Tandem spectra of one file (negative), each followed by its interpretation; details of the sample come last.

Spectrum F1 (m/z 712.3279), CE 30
strong (>30%): 712.328 [C29H46N9O12- (precursor)]
medium (5-30%): 527.247 [C22H35N6O9- (loss of C7H11N3O3)] 484.216 299.136 [C12H19N4O5-] 286.141 [C12H20N3O5-] 110.025 [C5H4NO2-]
weak (<5%): 695.300 [C29H43N8O12- (loss of NH3)] 694.309 414.202 357.179 [C16H21N8O2-] 314.147 243.111 184.073 [C7H10N3O3-] 116.072 [C5H10NO2-]
Result: Likely formula C29H47N9O12 ([M-H]-, ion C29H46N9O12-). Retention time: 177 s.

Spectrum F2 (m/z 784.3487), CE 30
strong (>30%): 784.349 [C32H50N9O14- (precursor)] 754.339 [C31H48N9O13- (loss of CH2O)]
medium (5-30%): 766.336 [C32H48N9O13- (loss of H2O)] 722.348 [C31H48N9O11- (loss of CH2O3)] 697.315 [C29H45N8O12- (loss of C3H5NO2)] 679.304 [C29H43N8O11- (loss of C3H7NO3)] 635.316 568.272 523.219 499.217 469.205 437.216 [C19H29N6O6-] 412.185 [C18H22N9O3-] 128.035 [C5H6NO3-]
Result: Ion formula probably C32H50N9O14-. Retention time: 172 s.

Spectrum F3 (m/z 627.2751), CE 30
strong (>30%): 535.216 [C23H31N6O9- (loss of C2H8N2O2)]
medium (5-30%): 627.271 [C25H39N8O11- (precursor)] 609.264 [C25H37N8O10- (loss of H2O)] 455.225 438.199 416.194 [C20H26N5O5-] 380.194 [C17H26N5O5-] 327.167 [C14H23N4O5-] 270.146 [C12H20N3O4-] 167.046 [C7H7N2O3-] 74.025 [C2H4NO2-]
weak (<5%): 536.219 184.073 [C7H10N3O3-] 111.009
Result: Likely formula C25H40N8O11 ([M-H]-, ion C25H39N8O11-). Retention time: 171 s.
Ranked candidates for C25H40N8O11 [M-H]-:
CC(C)C(NC(=O)C1CCCN1C(=O)CNC(=O)C(CCC(N)=O)NC(=O)C(CC(=O)O)NC(=O)CN)C(=O)NCC(=O)O (in silico), p=12%
other, p=88%

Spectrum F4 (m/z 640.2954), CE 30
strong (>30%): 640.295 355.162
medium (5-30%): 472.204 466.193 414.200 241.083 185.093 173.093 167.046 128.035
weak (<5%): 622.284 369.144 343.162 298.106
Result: Small ions: 173.093 C7H13N2O3-, 128.035 C5H6NO3-. Tentative formulas, best first: C27H42N7O11- (100% of fragment height). Retention time: 171 s.

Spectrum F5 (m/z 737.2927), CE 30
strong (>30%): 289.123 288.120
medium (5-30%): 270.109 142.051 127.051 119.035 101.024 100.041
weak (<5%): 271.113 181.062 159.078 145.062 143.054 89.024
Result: Likely (NAG)(DAM)-Aq, CC(=O)NC1C(OC2C(COC(C)=O)OC(O)C(NC(C)=O)C2OC(C)C(=O)NC(C)C(=O)NC(CCC(=O)O)C(N)=O)OC(CO)C(O)C1O or a close isomer (C29H47N5O17, [M-H]-). The selected precursor is its M+1 isotope peak. Retention time: 174 s.

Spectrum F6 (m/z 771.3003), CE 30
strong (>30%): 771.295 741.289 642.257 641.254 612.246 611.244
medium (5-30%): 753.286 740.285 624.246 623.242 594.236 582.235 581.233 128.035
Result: Neutral losses: CH2O to 741.289, C5H7NO3 to 642.257. Small ions: 128.035 C5H6NO3-. Retention time: 174 s.

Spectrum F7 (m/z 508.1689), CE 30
strong (>30%): 269.042 [C10H9N2O7-] 225.052 [C9H9N2O5-] 220.109 [C11H14N3O2-] 154.015 [C6H4NO4-] 146.061 [C9H8NO-] 96.009 [C4H2NO2-]
medium (5-30%): 490.158 [C21H24N5O9- (loss of H2O)] 375.131 [C17H19N4O6- (loss of C4H7NO4)] 317.125 153.031 [C6H5N2O3-] 132.030 [C4H6NO4-] 115.004 [C4H3O4-] 110.025 [C5H4NO2-] 73.041 [C2H5N2O-]
Result: Likely NCC(=O)NC(Cc1ccccc1)C(=O)NC(CC(=O)O)C(=O)NCC(=O)NC(CC(=O)O)C(=O)O or a close isomer (C21H27N5O10, [M-H]-). Likely class: Polypeptides. Retention time: 177 s.
Ranked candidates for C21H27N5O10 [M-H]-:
NCC(=O)NC(Cc1ccccc1)C(=O)NC(CC(=O)O)C(=O)NCC(=O)NC(CC(=O)O)C(=O)O, p=71%
other, p=29%

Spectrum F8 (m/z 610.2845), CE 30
strong (>30%): 610.282 [C26H40N7O10- (precursor)]
medium (5-30%): 566.257 [C24H36N7O9- (loss of C2H4O)] 454.194 [C19H28N5O8- (loss of C7H12N2O2)] 422.204 284.126 266.115 [C12H16N3O4-] 187.072 [C7H11N2O4-] 153.067 [C7H9N2O2-] 143.082 [C6H11N2O2-] 110.025 [C5H4NO2-] 74.025 [C2H4NO2-]
weak (<5%): 270.158 [C11H20N5O3-] 268.130 [C12H18N3O4-] 155.083 [C7H11N2O2-]
Result: Likely formula C26H41N7O10 ([M-H]-, ion C26H40N7O10-). Retention time: 176 s.

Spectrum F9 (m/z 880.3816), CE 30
strong (>30%): 880.381 [C36H54N11O15- (precursor)] 862.370 [C36H52N11O14- (loss of H2O)]
medium (5-30%): 694.316 677.290 566.258 509.236
weak (<5%): 863.370 844.361 [C36H50N11O13- (loss of 2 H2O)] 818.379 [C35H52N11O12- (loss of CH2O3)] 805.349 [C34H49N10O13- (loss of C2H5NO2)] 749.323 710.311 [C29H44N9O12- (loss of C7H10N2O3)] 692.301 538.228
Result: Likely formula C36H55N11O15 ([M-H]-, ion C36H54N11O15-). Retention time: 171 s.

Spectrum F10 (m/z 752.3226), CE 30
strong (>30%): 752.323 [C31H46N9O13- (precursor)] 734.312 [C31H44N9O12- (loss of H2O)] 660.264 [C29H38N7O11- (loss of C2H8N2O2)]
medium (5-30%): 735.311 708.305 661.267 580.274 571.215 474.164 [C21H24N5O8-] 452.216 431.157 [C20H23N4O7-] 355.162 185.093 [C8H13N2O3-] 110.025 [C5H4NO2-]
Result: Ion formula probably C31H46N9O13-. Retention time: 176 s.

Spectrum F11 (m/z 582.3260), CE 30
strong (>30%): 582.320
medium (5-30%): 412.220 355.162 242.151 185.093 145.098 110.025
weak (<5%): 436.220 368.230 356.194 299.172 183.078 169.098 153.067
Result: Small ions: 169.098 C8H13N2O2-, 153.067 C7H9N2O2-, 145.098 C6H13N2O2-, 110.025 C5H4NO2-. Retention time: 174 s.

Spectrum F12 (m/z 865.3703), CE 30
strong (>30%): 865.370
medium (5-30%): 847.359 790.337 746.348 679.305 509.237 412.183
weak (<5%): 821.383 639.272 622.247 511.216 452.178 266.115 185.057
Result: Neutral losses: H2O to 847.359, C2H5NO2 to 790.337. Retention time: 175 s.

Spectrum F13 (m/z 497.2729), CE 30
strong (>30%): 497.275 [C22H37N6O7- (precursor)] 467.190
medium (5-30%): 329.144 299.136 [C12H19N4O5- (loss of C10H18N2O2)] 281.126 [C12H17N4O4-] 264.100 [C14H16O5-•] 255.146 [C11H19N4O3-] 242.115 [C10H16N3O4-] 197.130 [C10H17N2O2-] 153.067 [C7H9N2O2-] 145.062 [C5H9N2O3-] 128.036 [C5H6NO3-] 127.051 [C5H7N2O2-] 115.088 [C5H11N2O-]
Result: Likely formula C22H38N6O7 ([M-H]-, ion C22H37N6O7-). Retention time: 177 s.

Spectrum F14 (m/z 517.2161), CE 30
strong (>30%): 225.052 [C9H9N2O5-] 128.035 [C5H6NO3-]
medium (5-30%): 517.215 [C21H33N4O11- (precursor)] 499.212 388.172 [C16H26N3O8- (loss of C5H7NO3)] 259.130 [C11H19N2O5-] 257.078 [C10H13N2O6-] 243.146 [C10H19N4O3-] 241.119 [C11H17N2O4-] 239.067 [C10H11N2O5-] 213.088 [C9H13N2O4-] 146.046 [C5H8NO4-]
weak (<5%): 370.162 [C16H24N3O7- (loss of C5H9NO4)] 225.135
Result: Ion formula probably C21H33N4O11-. Retention time: 178 s.

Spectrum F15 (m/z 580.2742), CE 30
strong (>30%): 580.274 [C25H38N7O9- (precursor)]
medium (5-30%): 410.205 [C18H28N5O6- (loss of C7H10N2O3)] 185.093 [C8H13N2O3-] 110.025 [C5H4NO2-]
weak (<5%): 491.230 [C25H29N7O4-•] 452.210 [C15H30N7O9- (loss of C10H8)] 412.186 355.163 [C17H25NO7-•] 354.177 [C14H28NO9-] 283.144 [C15H17N5O-•] 242.114 [C10H16N3O4-] 224.104 [C10H14N3O3-] 128.036 [C5H6NO3-] 88.040 [C3H6NO2-]
Result: Ion formula probably C25H38N7O9-. Another ion of the same compound would help confirm this. Retention time: 170 s.

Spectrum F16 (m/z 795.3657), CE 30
strong (>30%): 795.365 [C33H51N10O13- (precursor)] 751.338 [C31H47N10O12- (loss of C2H4O)]
medium (5-30%): 538.263 494.238 370.173 [C15H24N5O6-] 145.062 [C5H9N2O3-] 110.025 [C5H4NO2-]
weak (<5%): 777.350 752.335 637.294 [C27H41N8O10- (loss of C6H10N2O3)] 396.189 [C17H26N5O6-] 326.185 [C15H20N9-] 283.142 210.088 [C9H12N3O3-]
Result: Likely formula C33H52N10O13 ([M-H]-, ion C33H51N10O13-). Retention time: 171 s.

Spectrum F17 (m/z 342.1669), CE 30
strong (>30%): 225.088 [C10H13N2O4- (loss of C5H11NO2)] 181.098 [C9H13N2O2- (loss of C6H11NO4)] 128.035 [C5H6NO3-] 116.072 [C5H10NO2-]
medium (5-30%): 342.168 [C15H24N3O6- (precursor)] 324.157 [C15H22N3O5- (loss of H2O)] 280.167 [C14H22N3O3- (loss of CH2O3)] 227.103 [C10H15N2O4- (loss of C5H9NO2)] 224.104 [C10H14N3O3- (loss of C5H10O3)] 209.093 [C10H13N2O3- (loss of C5H11NO3)] 183.114 [C9H15N2O2- (loss of C6H9NO4)] 166.087 [C9H12NO2- (loss of C6H12N2O4)] 142.051 [C6H8NO3-] 114.056 [C5H8NO2-]
Result: Likely Pro-Glu-Val, CC(C)C(NC(=O)C(CCC(=O)O)NC(=O)C1CCCN1)C(=O)O or a close isomer (C15H25N3O6, [M-H]-). Retention time: 176 s.
Ranked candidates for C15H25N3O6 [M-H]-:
Pro-Glu-Val, CC(C)C(NC(=O)C(CCC(=O)O)NC(=O)C1CCCN1)C(=O)O, p=74%
other, p=26%

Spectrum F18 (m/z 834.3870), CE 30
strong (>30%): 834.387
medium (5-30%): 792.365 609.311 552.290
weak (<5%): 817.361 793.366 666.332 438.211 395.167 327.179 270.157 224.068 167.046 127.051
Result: Neutral losses: NH3 to 817.361. Small ions: 127.051 C5H7N2O2-. Retention time: 172 s.

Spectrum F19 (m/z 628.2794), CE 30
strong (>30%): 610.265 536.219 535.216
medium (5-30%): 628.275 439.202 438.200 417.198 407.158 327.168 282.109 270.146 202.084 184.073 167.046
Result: Ion formula probably C25H39N8O11-. The selected precursor is its M+1 isotope peak. Retention time: 176 s.

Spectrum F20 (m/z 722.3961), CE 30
strong (>30%): 722.396 [C31H52N11O9- (precursor)]
medium (5-30%): 680.374 [C30H50N9O9- (loss of CH2N2)] 495.269 [C21H35N8O6-] 270.157 [C11H20N5O3-]
weak (<5%): 705.372 681.377 552.290 [C23H38N9O7- (loss of C8H14N2O2)] 548.284 [C25H38N7O7- (loss of C6H14N4O2)] 453.248 411.236 340.199 [C15H26N5O4-] 327.178 228.136 [C10H18N3O3-] 173.105 [C6H13N4O2-]
Result: Likely formula C31H53N11O9 ([M-H]-, ion C31H52N11O9-). Likely class: Polypeptides. Retention time: 175 s.

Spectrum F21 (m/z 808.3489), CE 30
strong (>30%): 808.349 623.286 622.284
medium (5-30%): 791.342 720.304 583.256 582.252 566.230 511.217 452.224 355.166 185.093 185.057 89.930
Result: No confident match or formula. Retention time: 178 s.

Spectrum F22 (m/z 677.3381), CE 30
strong (>30%): 677.338 [C29H45N10O9- (precursor)]
medium (5-30%): 281.137 [C11H17N6O3-] 242.115 [C10H16N3O4-] 153.078 [C6H9N4O-]
weak (<5%): 660.308 659.328 [C29H43N10O8- (loss of H2O)] 633.346 [C28H45N10O7- (loss of CO2)] 412.220 [C18H30N5O6-] 321.132 [C13H17N6O4-] 277.142 [C12H17N6O2-] 263.126 [C11H15N6O2-] 184.073 [C7H10N3O3-] 167.046 [C7H7N2O3-] 127.051 [C5H7N2O2-]
Result: Tentatively CC(C)CC(NC(=O)CNC(=O)C(CCC(N)=O)NC(=O)C(N)Cc1cnc[nH]1)C(=O)N1CCCC1C(=O)NC(CCC(N)=O)C(=O)O or a related isomer (C29H46N10O9, [M-H]-). Retention time: 178 s.
Ranked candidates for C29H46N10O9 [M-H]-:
CC(C)CC(NC(=O)CNC(=O)C(CCC(N)=O)NC(=O)C(N)Cc1cnc[nH]1)C(=O)N1CCCC1C(=O)NC(CCC(N)=O)C(=O)O, p=32%
CCC(C)C(NC(=O)CNC(=O)C(CCC(N)=O)NC(=O)C(N)Cc1cnc[nH]1)C(=O)N1CCCC1C(=O)NC(CCC(N)=O)C(=O)O (in silico), p=5%
other, p=63%

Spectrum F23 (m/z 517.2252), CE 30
strong (>30%): 225.052 [C9H9N2O5-] 128.035 [C5H6NO3-]
medium (5-30%): 499.213 388.173 [C16H26N3O8- (loss of C4H7N3O2)] 273.157 [C11H21N4O4-] 259.130 [C11H19N2O5-] 257.078 [C10H13N2O6-] 243.146 [C10H19N4O3-] 241.119 [C11H17N2O4-] 239.067 [C10H11N2O5-] 213.088 [C9H13N2O4-] 146.046 [C5H8NO4-]
weak (<5%): 370.162 225.135
Result: Likely formula C20H34N6O10 ([M-H]-, ion C20H33N6O10-). A better scan would help confirm this. Retention time: 177 s.

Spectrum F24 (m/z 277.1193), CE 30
strong (>30%): 277.119 [C14H17N2O4- (precursor)] 171.078 [C7H11N2O3- (loss of C7H6O)] 114.056 [C5H8NO2- (loss of C9H9NO2)] 107.050 [C7H7O- (loss of C7H10N2O3)]
medium (5-30%): 134.061 [C8H8NO- (loss of C6H9NO3)]
weak (<5%): 259.110 233.129 [C13H17N2O2- (loss of CO2)] 188.108 162.056 [C9H8NO2- (loss of C5H9NO2)] 147.045 127.087 106.043
Result: Likely tyrosyl-proline, NC(Cc1ccc(O)cc1)C(=O)N1CCCC1C(=O)O or a close isomer (C14H18N2O4, [M-H]-). Likely class: Carboxylic acids and derivatives. Retention time: 173 s.
Ranked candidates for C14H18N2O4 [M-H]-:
tyrosyl-proline, NC(Cc1ccc(O)cc1)C(=O)N1CCCC1C(=O)O, p=89%
other, p=11%

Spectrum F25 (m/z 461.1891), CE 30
strong (>30%): 328.151 [C14H22N3O6- (loss of C4H7NO4)] 298.140 [C13H20N3O5- (loss of C5H9NO5)] 266.151 [C13H20N3O3- (loss of C5H9NO7)] 128.035 [C5H6NO3-] 104.035 [C3H6NO3-]
medium (5-30%): 443.182 426.152 [C18H24N3O9- (loss of H2O + NH3)] 331.178 [C17H23N4O3- (loss of CH6O7)] 284.161 [C13H22N3O4- (loss of C5H7NO6)] 243.148 241.120 [C11H17N2O4-] 223.110 [C11H15N2O3-] 180.104 [C10H14NO2-] 131.047 [C4H7N2O3-]
Result: Ion formula probably C18H29N4O10-. Another ion of the same compound would help confirm this. Retention time: 170 s.

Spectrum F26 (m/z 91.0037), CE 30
strong (>30%): 44.998 [CHO2- (loss of CH2O2)]
weak (<5%): 43.019
Result: The ion is C2H3O4-. A better scan would help confirm this. Retention time: 179 s.

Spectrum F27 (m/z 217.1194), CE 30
strong (>30%): 187.109 [C8H15N2O3- (loss of CH2O)] 130.087 [C6H12NO2- (loss of C3H5NO2)]
medium (5-30%): 217.119 [C9H17N2O4- (precursor)] 143.119 [C7H15N2O- (loss of C2H2O3)]
weak (<5%): 199.109 155.119 73.041
Result: Likely Serylleucine, CC(C)CC(NC(=O)C(N)CO)C(=O)O or a close isomer (C9H18N2O4, [M-H]-). Likely class: Carboxylic acids and derivatives. Retention time: 175 s.
Ranked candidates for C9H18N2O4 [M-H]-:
Serylleucine, CC(C)CC(NC(=O)C(N)CO)C(=O)O, p=39%
Ser-Ile, CCC(C)C(NC(=O)C(N)CO)C(=O)O, p=12%
other, p=49%

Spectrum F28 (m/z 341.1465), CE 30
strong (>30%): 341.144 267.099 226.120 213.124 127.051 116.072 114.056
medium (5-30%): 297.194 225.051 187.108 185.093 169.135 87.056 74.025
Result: Tentative formulas, best first: C14H21N4O6- (87% of fragment height). If right, neutral C14H22N4O6, [M-H]-. If C14H21N4O6-: peaks explained: 267.099 C12H15N2O5-, 226.120 C10H16N3O3-, 225.051 C9H9N2O5-, 213.124 C10H17N2O3-, 187.108 C8H15N2O3-, 185.093 C8H13N2O3-, 169.135 C9H17N2O-, 127.051 C5H7N2O2-, 116.072 C5H10NO2-, 114.056 C5H8NO2-, 87.056 C3H7N2O-, 74.025 C2H4NO2-. The spectrum may be mixed. Retention time: 174 s.

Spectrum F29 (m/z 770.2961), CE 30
strong (>30%): 770.296 [C30H44N9O15- (precursor)] 740.286 [C29H42N9O14- (loss of CH2O)] 641.254 [C25H37N8O12- (loss of C5H7NO3)] 611.243
medium (5-30%): 752.283 722.275 [C29H40N9O13- (loss of CH4O2)] 710.274 [C28H40N9O13- (loss of C2H4O2)] 623.244 602.242 [C23H36N7O12- (loss of C7H8N2O3)] 593.233 581.233 466.205 418.158 [C15H24N5O9-] 128.035 [C5H6NO3-]
Result: Ion formula probably C30H44N9O15-. Retention time: 174 s.

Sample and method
Sample origin: Lacticaseibacillus casei
MS platform: Thermo Orbitrap Exploris 120
Preparation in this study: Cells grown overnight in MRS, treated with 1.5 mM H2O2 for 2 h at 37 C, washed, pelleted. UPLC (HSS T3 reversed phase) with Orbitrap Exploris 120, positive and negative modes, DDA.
Run details: dose: 1.5 mM; method: negative ion mode, reversed phase; material: bacterial cells; medium: MRS; time: 2 hours; genotype: wild type; treatment: hydrogen peroxide oxidative stress
Data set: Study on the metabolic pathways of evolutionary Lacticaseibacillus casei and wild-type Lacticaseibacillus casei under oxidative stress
